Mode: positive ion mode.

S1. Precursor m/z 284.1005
- VERY STRONG (> 60 %): 152.0567 [C5H6N5O+]
- MEDIUM (5–25 %): 84.0797,120.0809 [C8H10N+],136.0772,153.0587,166.0859
- WEAK (≤ 5 %): 123.0628,129.1026,141.1012,153.0383,154.0814,173.1002,257.2472,265.1469
Annotation: [M+H]+ of C10H13N5O5; probably Guanosine, Nc1nc2c(ncn2C2OC(CO)C(O)C2O)c(=O)[nH]1 or a near isomer. (p = 0.82). Retention time: 61 s.
Possible structures for C10H13N5O5 [M+H]+ (probability): Guanosine, Nc1nc2c(ncn2C2OC(CO)C(O)C2O)c(=O)[nH]1 0.20; Crotonoside, Nc1nc(O)nc2c1ncn2C1OC(CO)C(O)C1O 0.08; not listed 0.72

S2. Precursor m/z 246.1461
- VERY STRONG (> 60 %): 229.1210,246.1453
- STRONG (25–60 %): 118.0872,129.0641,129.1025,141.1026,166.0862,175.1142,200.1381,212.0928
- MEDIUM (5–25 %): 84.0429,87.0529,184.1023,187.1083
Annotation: Ion formula C10H20N3O4+; adduct and structure open. This scan alone may not settle the call. Retention time: 63 s.

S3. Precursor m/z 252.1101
- VERY STRONG (> 60 %): 136.0624 [C5H6N5+]
- STRONG (25–60 %): 120.0802 [C8H10N+]
- MEDIUM (5–25 %): 137.0457 [C5H5N4O+],137.0633,252.1116 [C10H14N5O3+ (precursor)]
- WEAK (≤ 5 %): 86.0956,117.0519,121.0395,127.0569,139.0561,156.0773,182.0808,186.0755,235.1126
Annotation: Tentatively Deoxyadenosine, Nc1ncnc2c1ncn2C1CC(O)C(CO)O1 (C10H13N5O3, [M+H]+). (p = 0.56). Retention time: 62 s.
Possible structures for C10H13N5O3 [M+H]+ (probability): Deoxyadenosine, Nc1ncnc2c1ncn2C1CC(O)C(CO)O1 0.56; 5'-deoxyadenosine, CC1OC(n2cnc3c(N)ncnc32)C(O)C1O 0.04; cordycepin, Nc1ncnc2c1ncn2C1OC(CO)CC1O 0.04; not listed 0.36

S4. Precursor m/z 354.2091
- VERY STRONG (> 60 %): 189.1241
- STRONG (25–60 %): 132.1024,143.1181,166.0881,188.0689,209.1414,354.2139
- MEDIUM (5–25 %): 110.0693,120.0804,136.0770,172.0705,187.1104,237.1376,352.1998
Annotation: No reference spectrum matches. No formula scored well. Small ions: 132.1024 C6H14NO2+, 120.0804 C8H10N+. Retention time: 68 s.

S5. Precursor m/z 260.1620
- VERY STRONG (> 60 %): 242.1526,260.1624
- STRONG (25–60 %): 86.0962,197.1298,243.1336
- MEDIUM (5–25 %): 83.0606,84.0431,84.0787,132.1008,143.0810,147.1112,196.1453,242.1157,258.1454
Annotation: Ion formula C11H22N3O4+; adduct and structure open. This scan alone may not settle the call. Retention time: 64 s.

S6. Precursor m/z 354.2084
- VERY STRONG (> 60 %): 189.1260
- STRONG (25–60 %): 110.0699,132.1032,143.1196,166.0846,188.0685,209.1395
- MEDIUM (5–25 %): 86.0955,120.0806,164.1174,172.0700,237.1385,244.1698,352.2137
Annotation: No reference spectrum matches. No formula scored well. Small ions: 120.0806 C8H10N+, 86.0955 C5H12N+. Possible markers: 120.0806 (phenylalanine immonium). Retention time: 69 s.

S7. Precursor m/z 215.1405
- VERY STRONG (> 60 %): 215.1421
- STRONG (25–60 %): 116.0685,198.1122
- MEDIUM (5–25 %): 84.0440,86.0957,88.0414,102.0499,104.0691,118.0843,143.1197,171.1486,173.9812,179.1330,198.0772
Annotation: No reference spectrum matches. No formula scored well. Losses from the precursor: NH3 to 198.1122. Small ions: 84.0440 C4H6NO+. Retention time: 68 s.

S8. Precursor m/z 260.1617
- VERY STRONG (> 60 %): 197.1289 [C10H17N2O2+],242.1517,243.1334 [C11H19N2O4+],260.1609 [C11H22N3O4+ (precursor)]
- STRONG (25–60 %): 84.0429,86.0938,132.1028 [C6H14NO2+]
- MEDIUM (5–25 %): 118.0870 [C5H12NO2+],136.0730,143.0795,147.1111,161.0916 [C6H13N2O3+],196.1461,215.1425
Annotation: Ion formula C11H22N3O4+; adduct and structure open. This scan alone may not settle the call. (p = 0.95). Retention time: 63 s.
Possible structures for C11H21N3O4 [M+H]+ (probability): Gln-Leu, CC(C)CC(NC(=O)C(N)CCC(N)=O)C(=O)O 0.05; Leucyl-Gamma-glutamate, CC(C)CC(N)C(=O)NC(=O)CCC(N)C(=O)O 0.05; leucyl-glutamine, CC(C)CC(N)C(=O)NC(CCC(N)=O)C(=O)O 0.03; CC(C)CC(NC(=O)CCC(N)C(N)=O)C(=O)O (in silico) 0.03; not listed 0.84

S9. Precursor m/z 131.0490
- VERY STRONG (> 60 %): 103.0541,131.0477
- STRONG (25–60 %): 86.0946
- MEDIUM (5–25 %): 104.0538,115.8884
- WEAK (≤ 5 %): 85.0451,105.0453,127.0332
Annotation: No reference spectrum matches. No formula scored well. Losses from the precursor: CO to 103.0541. Small ions: 103.0541 C8H7+. Retention time: 63 s.

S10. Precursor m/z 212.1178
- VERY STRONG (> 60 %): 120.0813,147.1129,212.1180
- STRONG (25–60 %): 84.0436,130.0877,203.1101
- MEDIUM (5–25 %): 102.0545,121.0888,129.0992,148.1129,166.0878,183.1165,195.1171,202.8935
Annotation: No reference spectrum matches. No formula scored well. Small ions: 148.1129 C10H14N+, 120.0813 C8H10N+. Possible markers: 120.0813 (phenylalanine immonium). Retention time: 66 s.

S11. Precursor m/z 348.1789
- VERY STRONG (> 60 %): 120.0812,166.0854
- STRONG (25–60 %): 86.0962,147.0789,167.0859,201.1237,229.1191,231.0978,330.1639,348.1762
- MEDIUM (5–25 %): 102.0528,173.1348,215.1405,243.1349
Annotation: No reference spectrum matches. No formula scored well. Small ions: 120.0812 C8H10N+, 86.0962 C5H12N+. Possible markers: 120.0812 (phenylalanine immonium), 86.0962 (leucine or isoleucine immonium). Retention time: 68 s.

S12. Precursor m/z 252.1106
- VERY STRONG (> 60 %): 136.0626 [C5H6N5+]
- STRONG (25–60 %): 252.1100 [C10H14N5O3+ (precursor)]
- MEDIUM (5–25 %): 120.0804 [C8H10N+],137.0463 [C5H5N4O+]
- WEAK (≤ 5 %): 84.0815,86.0961,117.0532,119.0375,126.0557,137.0642
Annotation: Tentatively Deoxyadenosine, Nc1ncnc2c1ncn2C1CC(O)C(CO)O1 (C10H13N5O3, [M+H]+). (p = 0.58). Retention time: 65 s.
Possible structures for C10H13N5O3 [M+H]+ (probability): Deoxyadenosine, Nc1ncnc2c1ncn2C1CC(O)C(CO)O1 0.58; 5'-deoxyadenosine, CC1OC(n2cnc3c(N)ncnc32)C(O)C1O 0.04; cordycepin, Nc1ncnc2c1ncn2C1OC(CO)CC1O 0.04; not listed 0.34

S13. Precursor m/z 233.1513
- VERY STRONG (> 60 %): 233.1507 [C10H21N2O4+ (precursor)]
- MEDIUM (5–25 %): 132.1022 [C6H14NO2+],187.1441 [C9H19N2O2+],215.1387 [C10H19N2O3+]
- WEAK (≤ 5 %): 84.0429,86.0955 [C5H12N+],120.0814 [C8H10N+],127.9220,129.1054,142.1212,158.0812 [C7H12NO3+],172.1017,188.1438,207.1143
Annotation: C10H21N2O4+; most likely C10H20N2O4 as [M+H]+. No structure assigned. Likely class: Carboxylic acids and derivatives. (p = 0.81). Retention time: 67 s.
Possible structures for C10H20N2O4 [M+H]+ (probability): 2-[(3-amino-2-hydroxybutanoyl)amino]-4-methylpentanoic acid, CC(C)CC(NC(=O)C(O)C(C)N)C(=O)O 0.09; Threonylleucine, CC(C)CC(NC(=O)C(N)C(C)O)C(=O)O 0.05; not listed 0.86

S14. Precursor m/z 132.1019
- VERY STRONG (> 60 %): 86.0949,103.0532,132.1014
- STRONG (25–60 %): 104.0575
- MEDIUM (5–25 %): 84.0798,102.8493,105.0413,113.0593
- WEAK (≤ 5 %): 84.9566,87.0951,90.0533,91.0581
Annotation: Ion formula C6H14NO2+; adduct and structure open. This scan alone may not settle the call. Retention time: 61 s.

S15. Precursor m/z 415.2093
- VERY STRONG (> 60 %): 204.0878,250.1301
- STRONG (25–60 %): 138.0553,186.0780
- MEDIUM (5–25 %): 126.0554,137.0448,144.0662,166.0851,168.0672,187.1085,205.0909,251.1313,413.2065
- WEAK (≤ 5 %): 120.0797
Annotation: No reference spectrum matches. Candidate ion formulas, none certain: C19H31N2O8+ (score 0.23, explains 85%). Small ions: 144.0662 C6H10NO3+, 138.0553 C7H8NO2+, 126.0554 C6H8NO2+. Retention time: 59 s.

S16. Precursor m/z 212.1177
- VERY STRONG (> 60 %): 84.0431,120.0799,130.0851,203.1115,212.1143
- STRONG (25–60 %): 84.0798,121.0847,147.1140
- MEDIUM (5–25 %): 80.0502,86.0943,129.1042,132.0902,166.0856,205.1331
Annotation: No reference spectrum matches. No formula scored well. Small ions: 84.0798 C5H10N+, 80.0502 C5H6N+. Possible markers: 84.0798 (lysine or pipecolate immonium). Retention time: 66 s.

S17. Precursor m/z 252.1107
- VERY STRONG (> 60 %): 136.0623 [C5H6N5+]
- STRONG (25–60 %): 120.0805 [C8H10N+],252.1098 [C10H14N5O3+ (precursor)]
- MEDIUM (5–25 %): 117.0534,119.0370,137.0461 [C5H5N4O+]
- WEAK (≤ 5 %): 86.0960,126.0563,127.0580,129.1034,144.0637,205.0939,229.1211,243.1391
Annotation: Tentatively Deoxyadenosine, Nc1ncnc2c1ncn2C1CC(O)C(CO)O1 (C10H13N5O3, [M+H]+). (p = 0.55). Retention time: 63 s.
Possible structures for C10H13N5O3 [M+H]+ (probability): Deoxyadenosine, Nc1ncnc2c1ncn2C1CC(O)C(CO)O1 0.55; 5'-deoxyadenosine, CC1OC(n2cnc3c(N)ncnc32)C(O)C1O 0.04; cordycepin, Nc1ncnc2c1ncn2C1OC(CO)CC1O 0.04; not listed 0.37

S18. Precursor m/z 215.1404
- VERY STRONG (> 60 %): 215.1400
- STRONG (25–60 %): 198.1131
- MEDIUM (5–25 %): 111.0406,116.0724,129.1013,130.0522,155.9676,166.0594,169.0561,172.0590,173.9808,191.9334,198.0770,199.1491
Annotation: C10H19N2O3+; most likely C10H18N2O3 as [M+H]+. No structure assigned. Retention time: 69 s.

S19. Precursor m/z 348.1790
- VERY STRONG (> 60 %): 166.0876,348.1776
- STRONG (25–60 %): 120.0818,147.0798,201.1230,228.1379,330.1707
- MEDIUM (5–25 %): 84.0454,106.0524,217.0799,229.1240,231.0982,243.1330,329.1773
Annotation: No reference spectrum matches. No formula scored well. Small ions: 120.0818 C8H10N+, 84.0454 C4H6NO+. Possible markers: 120.0818 (phenylalanine immonium), 84.0454 (glutamate or glutamine fragment). Retention time: 67 s.

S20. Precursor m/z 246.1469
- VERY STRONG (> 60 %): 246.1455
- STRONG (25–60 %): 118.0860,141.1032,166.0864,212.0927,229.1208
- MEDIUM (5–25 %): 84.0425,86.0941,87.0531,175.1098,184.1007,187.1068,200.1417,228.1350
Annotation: Ion formula C10H20N3O4+; adduct and structure open. This scan alone may not settle the call. Retention time: 65 s.

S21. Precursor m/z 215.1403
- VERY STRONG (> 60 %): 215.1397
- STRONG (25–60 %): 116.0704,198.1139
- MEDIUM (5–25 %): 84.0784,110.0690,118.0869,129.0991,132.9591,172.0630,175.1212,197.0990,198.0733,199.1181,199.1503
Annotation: C10H19N2O3+; most likely C10H18N2O3 as [M+H]+. No structure assigned. Retention time: 67 s.

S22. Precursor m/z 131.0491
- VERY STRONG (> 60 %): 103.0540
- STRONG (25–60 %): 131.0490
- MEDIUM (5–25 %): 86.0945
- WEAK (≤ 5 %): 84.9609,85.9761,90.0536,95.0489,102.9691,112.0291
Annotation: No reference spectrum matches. No formula scored well. Losses from the precursor: CO to 103.0540. Small ions: 103.0540 C8H7+. Retention time: 62 s.

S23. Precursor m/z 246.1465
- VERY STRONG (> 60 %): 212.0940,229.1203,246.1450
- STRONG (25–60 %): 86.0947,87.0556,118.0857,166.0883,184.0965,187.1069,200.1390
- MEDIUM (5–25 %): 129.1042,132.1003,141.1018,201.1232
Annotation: Ion formula C10H20N3O4+; adduct and structure open. This scan alone may not settle the call. Retention time: 64 s.

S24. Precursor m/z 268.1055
- VERY STRONG (> 60 %): 136.0621 [C5H6N5+ protonated adenine]
- STRONG (25–60 %): 120.0808 [C8H10N+],137.0460 [C5H5N4O+],152.0577,268.1047 [C10H14N5O4+ (precursor)]
- MEDIUM (5–25 %): 135.0287
- WEAK (≤ 5 %): 119.0377,121.0849,138.0499,153.0593,166.0842,175.1175,204.0886,250.1246
Annotation: [M+H]+ of C10H13N5O4, probably Adenosine, Nc1ncnc2c1ncn2C1OC(CO)C(O)C1O. Likely class: Purine nucleosides. (p = 0.82). Retention time: 60 s.
Possible structures for C10H13N5O4 [M+H]+ (probability): Adenosine, Nc1ncnc2c1ncn2C1OC(CO)C(O)C1O 0.82; not listed 0.18

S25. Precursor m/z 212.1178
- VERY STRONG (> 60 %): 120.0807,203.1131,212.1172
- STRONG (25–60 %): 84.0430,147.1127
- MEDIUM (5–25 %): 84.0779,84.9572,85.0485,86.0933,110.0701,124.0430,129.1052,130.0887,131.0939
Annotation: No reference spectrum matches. No formula scored well. Small ions: 147.1127 C6H15N2O2+. Retention time: 68 s.

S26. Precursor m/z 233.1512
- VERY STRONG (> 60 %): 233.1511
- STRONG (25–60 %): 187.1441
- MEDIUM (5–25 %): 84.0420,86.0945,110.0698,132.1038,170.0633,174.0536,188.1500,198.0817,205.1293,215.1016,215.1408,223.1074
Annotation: C10H21N2O4+; most likely C10H20N2O4 as [M+H]+. No structure assigned. Retention time: 65 s.

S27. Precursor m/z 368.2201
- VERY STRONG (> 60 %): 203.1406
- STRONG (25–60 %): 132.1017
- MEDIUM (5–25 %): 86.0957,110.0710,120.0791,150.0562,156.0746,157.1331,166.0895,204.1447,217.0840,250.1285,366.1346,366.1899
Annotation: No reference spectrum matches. No formula scored well. Small ions: 110.0710 C5H8N3+, 86.0957 C5H12N+. Retention time: 67 s.

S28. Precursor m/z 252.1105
- VERY STRONG (> 60 %): 136.0621 [C5H6N5+]
- STRONG (25–60 %): 120.0806 [C8H10N+]
- MEDIUM (5–25 %): 137.0478 [C7H7NO2+•],252.1080 [C10H14N5O3+ (precursor)]
- WEAK (≤ 5 %): 86.0956,110.0744,117.0565,119.0399,129.1025,147.1149,175.1217,205.0963
Annotation: Tentatively Deoxyadenosine, Nc1ncnc2c1ncn2C1CC(O)C(CO)O1 (C10H13N5O3, [M+H]+). (p = 0.57). Retention time: 64 s.
Possible structures for C10H13N5O3 [M+H]+ (probability): Deoxyadenosine, Nc1ncnc2c1ncn2C1CC(O)C(CO)O1 0.57; 5'-deoxyadenosine, CC1OC(n2cnc3c(N)ncnc32)C(O)C1O 0.04; cordycepin, Nc1ncnc2c1ncn2C1OC(CO)CC1O 0.04; not listed 0.35

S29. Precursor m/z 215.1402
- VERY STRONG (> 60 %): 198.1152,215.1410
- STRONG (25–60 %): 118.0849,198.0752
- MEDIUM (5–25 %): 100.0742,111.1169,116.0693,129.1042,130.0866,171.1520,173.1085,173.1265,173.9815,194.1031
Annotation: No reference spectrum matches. No formula scored well. Small ions: 130.0866 C6H12NO2+, 111.1169 C8H15+. Retention time: 66 s.

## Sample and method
Organism: Mus musculus
Acquired on: maXis
Study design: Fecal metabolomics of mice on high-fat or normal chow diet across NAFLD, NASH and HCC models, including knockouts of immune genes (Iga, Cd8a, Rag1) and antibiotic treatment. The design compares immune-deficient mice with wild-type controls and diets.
Strain: C57Bl/6
Treatment: high-fat diet
Extract: ethanol-water (9:1)
Genotype: Iga knockout
Time: 11 months
Method: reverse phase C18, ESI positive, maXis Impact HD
Health: obese no IgA
Antibiotics: none
Material: feces
Project: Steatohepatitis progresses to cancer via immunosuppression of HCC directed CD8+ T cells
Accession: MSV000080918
